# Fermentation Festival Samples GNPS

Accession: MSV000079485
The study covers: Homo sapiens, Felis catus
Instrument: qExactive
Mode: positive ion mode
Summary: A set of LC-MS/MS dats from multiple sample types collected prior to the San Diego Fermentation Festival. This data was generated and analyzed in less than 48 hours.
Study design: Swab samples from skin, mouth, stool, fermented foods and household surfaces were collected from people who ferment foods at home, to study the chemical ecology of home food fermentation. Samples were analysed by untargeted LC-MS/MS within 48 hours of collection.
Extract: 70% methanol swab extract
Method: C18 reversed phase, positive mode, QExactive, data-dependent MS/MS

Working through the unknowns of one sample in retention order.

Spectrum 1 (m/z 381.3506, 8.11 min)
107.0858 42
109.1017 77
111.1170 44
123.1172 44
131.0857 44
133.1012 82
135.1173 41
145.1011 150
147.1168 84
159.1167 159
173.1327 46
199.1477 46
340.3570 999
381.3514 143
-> Small ions: 159.1167 C12H15+, 147.1168 C11H15+, 145.1011 C11H13+, 133.1012 C10H13+, 109.1017 C8H13+. No confident formula. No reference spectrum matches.

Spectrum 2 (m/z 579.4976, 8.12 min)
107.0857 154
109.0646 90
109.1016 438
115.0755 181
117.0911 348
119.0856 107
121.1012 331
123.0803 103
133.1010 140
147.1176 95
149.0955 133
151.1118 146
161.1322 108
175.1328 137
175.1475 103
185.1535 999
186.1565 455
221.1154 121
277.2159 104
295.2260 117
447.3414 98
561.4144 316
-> Small ions: 161.1322 C12H17+, 151.1118 C10H15O+, 133.1010 C10H13+, 123.0803 C8H11O+, 119.0856 C9H11+, 117.0911 C6H13O2+, 115.0755 C6H11O2+, 109.1016 C8H13+, 109.0646 C7H9O+, 107.0857 C8H11+. No confident formula. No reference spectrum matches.

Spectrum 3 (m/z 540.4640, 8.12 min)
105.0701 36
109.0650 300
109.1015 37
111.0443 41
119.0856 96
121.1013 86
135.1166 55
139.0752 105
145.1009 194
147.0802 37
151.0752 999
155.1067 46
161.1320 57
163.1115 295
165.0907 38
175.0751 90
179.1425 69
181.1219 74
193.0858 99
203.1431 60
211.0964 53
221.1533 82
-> Small ions: 163.1115 C11H15O+, 161.1320 C12H17+, 145.1009 C11H13+, 135.1166 C10H15+, 119.0856 C9H11+, 109.0650 C7H9O+. No confident formula. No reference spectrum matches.

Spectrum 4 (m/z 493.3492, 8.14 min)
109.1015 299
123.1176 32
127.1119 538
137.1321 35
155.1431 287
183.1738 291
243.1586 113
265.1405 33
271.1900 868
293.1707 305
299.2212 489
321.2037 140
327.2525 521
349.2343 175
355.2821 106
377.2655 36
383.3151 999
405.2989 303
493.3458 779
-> Small ions: 155.1431 C10H19O+, 127.1119 C8H15O+, 109.1015 C8H13+. No confident formula. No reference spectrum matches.

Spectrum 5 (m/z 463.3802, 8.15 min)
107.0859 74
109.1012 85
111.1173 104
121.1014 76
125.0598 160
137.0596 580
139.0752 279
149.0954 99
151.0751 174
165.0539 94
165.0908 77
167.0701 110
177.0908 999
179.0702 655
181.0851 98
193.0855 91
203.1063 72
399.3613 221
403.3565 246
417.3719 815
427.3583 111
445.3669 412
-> Small ions: 125.0598 C7H9O2+, 111.1173 C8H15+, 109.1012 C8H13+, 107.0859 C8H11+. No confident formula. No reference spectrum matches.

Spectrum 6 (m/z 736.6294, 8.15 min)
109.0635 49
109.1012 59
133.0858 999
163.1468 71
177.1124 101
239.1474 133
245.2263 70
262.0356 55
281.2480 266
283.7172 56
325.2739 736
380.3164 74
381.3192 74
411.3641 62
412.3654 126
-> Small ions: 133.0858 C6H13O3+, 109.1012 C8H13+. No confident formula. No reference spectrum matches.

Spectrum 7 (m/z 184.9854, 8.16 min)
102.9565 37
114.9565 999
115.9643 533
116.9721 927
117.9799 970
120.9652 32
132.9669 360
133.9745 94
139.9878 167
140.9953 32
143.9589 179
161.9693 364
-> Reads as inorganic or metal-containing ion.

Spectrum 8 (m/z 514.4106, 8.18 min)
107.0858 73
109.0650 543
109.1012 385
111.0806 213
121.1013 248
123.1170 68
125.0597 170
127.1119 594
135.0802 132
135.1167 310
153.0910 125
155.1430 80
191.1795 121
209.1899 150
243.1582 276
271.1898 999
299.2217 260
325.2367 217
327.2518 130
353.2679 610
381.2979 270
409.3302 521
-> Small ions: 155.1430 C10H19O+, 153.0910 C9H13O2+, 135.1167 C10H15+, 135.0802 C9H11O+, 127.1119 C8H15O+, 125.0597 C7H9O2+, 123.1170 C9H15+, 111.0806 C7H11O+, 109.1012 C8H13+, 109.0650 C7H9O+, 107.0858 C8H11+. No confident formula. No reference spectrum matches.
